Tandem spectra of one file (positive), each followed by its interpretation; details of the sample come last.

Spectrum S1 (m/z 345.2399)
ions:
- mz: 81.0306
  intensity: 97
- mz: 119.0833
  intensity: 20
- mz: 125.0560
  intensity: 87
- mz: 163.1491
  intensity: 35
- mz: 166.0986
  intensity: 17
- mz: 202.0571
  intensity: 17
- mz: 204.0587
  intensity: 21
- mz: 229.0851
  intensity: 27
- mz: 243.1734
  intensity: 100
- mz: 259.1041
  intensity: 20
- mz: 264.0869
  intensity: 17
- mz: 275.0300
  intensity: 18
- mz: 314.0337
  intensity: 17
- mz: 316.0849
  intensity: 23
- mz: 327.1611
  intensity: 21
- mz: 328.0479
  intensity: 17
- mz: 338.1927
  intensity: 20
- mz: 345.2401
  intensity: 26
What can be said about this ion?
Composition C20H34NaO3+; not identified further. A better scan would help confirm this. Some main peaks are unassigned, so the spectrum may be mixed. RT 3.8 min.

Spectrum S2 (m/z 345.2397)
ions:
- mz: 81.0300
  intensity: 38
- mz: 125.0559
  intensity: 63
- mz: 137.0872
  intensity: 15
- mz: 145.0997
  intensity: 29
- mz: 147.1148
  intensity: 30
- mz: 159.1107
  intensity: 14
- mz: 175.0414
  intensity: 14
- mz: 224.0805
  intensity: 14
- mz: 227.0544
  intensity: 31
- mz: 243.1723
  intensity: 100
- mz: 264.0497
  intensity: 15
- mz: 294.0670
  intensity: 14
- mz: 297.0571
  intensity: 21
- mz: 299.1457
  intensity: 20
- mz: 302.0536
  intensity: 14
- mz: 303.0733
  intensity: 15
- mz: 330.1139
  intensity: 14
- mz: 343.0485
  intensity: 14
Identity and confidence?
Ion formula probably C20H34NaO3+. RT 3.8 min.

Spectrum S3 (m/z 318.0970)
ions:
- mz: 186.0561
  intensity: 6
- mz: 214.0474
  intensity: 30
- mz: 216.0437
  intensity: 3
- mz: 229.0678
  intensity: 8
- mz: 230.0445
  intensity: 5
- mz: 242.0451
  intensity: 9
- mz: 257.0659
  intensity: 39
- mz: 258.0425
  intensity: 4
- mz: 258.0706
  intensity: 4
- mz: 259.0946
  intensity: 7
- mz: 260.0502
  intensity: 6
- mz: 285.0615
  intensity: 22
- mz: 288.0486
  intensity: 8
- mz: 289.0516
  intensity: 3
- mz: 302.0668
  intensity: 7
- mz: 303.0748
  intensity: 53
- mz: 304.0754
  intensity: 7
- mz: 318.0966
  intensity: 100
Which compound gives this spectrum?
Composition C16H16NO6+; not identified further. May be an in-source fragment. RT 3.8 min.
Annotated peaks: 214.0474 = C9H10O6+•; 230.0445 = C12H8NO4+ (loss of C4H8O2); 242.0451 = C13H8NO4+ (loss of C3H8O2); 257.0659 = C14H11NO4+•; 259.0946 = C15H15O4+ (loss of CHNO2); 285.0615 = C15H11NO5+•; 288.0486 = C14H10NO6+ (loss of C2H6); 318.0966 = precursor

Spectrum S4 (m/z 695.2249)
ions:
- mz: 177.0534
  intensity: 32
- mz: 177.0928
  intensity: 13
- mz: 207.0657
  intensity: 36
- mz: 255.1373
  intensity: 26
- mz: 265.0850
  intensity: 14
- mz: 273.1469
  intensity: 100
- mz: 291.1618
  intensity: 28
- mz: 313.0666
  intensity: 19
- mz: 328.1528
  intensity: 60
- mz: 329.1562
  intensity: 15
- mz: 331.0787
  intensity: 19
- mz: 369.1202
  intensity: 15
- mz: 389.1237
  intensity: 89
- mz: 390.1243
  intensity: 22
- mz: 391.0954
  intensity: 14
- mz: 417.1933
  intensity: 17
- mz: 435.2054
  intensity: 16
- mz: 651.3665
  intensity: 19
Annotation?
Formula candidates: C26H39N4O18+ (92% of fragment height). RT 3.8 min.

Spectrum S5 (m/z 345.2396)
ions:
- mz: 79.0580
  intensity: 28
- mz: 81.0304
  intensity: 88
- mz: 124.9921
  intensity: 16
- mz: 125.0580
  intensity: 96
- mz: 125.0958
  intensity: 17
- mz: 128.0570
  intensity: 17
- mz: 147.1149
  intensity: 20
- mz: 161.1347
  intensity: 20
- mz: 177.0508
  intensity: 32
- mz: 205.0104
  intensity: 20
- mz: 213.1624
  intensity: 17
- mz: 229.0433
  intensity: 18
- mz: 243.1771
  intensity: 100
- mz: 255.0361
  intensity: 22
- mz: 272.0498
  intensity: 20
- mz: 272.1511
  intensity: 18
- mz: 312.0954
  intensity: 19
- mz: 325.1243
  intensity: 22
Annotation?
Ion formula probably C20H34NaO3+. Some main peaks are unassigned, so the spectrum may be mixed. RT 3.8 min.

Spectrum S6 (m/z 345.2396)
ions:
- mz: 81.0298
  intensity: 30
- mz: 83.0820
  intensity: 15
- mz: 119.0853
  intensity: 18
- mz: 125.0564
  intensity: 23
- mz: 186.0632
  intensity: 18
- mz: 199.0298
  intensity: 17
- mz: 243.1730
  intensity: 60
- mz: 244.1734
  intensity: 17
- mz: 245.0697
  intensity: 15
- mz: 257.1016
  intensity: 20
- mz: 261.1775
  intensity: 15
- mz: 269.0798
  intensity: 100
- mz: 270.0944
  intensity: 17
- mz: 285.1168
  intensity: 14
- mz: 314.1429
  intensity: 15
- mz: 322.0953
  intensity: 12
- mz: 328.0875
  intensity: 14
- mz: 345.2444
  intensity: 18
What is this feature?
Ion formula probably C20H34NaO3+. A better scan would help confirm this. Some main peaks are unassigned, so the spectrum may be mixed. RT 3.9 min.

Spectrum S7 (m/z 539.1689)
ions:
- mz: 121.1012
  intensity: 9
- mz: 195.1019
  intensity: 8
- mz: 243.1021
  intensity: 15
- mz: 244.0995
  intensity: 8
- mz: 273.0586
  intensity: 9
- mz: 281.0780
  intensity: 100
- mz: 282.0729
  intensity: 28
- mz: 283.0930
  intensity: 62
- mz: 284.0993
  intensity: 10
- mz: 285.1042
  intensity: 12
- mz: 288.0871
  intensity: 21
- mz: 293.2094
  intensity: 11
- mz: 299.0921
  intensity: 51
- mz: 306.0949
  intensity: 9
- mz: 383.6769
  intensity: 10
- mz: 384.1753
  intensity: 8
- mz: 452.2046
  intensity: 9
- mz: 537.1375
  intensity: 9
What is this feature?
Composition C30H28NaO8+; not identified further. A better scan would help confirm this. RT 3.9 min.
Annotated peaks: 121.1012 = C9H13+; 195.1019 = C11H15O3+; 243.1021 = C15H15O3+; 281.0780 = C15H14NaO4+; 282.0729 = C13H14O7+•; 283.0930 = C15H16NaO4+; 299.0921 = C17H15O5+

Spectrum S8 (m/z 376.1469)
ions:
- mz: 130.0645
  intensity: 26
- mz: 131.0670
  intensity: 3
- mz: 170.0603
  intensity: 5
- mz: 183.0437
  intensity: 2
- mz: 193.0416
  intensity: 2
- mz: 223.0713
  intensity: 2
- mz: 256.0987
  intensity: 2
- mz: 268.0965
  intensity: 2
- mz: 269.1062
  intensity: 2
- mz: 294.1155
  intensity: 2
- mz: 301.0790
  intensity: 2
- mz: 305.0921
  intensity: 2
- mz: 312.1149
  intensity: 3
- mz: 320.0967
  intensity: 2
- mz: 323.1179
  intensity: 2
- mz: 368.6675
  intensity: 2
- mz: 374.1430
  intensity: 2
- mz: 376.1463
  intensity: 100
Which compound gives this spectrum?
Ion formula probably C22H22N3OS+. RT 3.9 min.
Annotated peaks: 130.0645 = C9H8N+; 170.0603 = C11H8NO+; 193.0416 = C9H9N2OS+ (loss of C13H13N); 269.1062 = C19H13N2+ (loss of C3H9NOS); 301.0790 = C19H13N2S+ (loss of C3H9NO); 312.1149 = C17H18N3OS+ (loss of C5H4); 376.1463 = precursor

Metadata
Organism: Citrus sinensis
Acquired on: maXis 4G
Preparation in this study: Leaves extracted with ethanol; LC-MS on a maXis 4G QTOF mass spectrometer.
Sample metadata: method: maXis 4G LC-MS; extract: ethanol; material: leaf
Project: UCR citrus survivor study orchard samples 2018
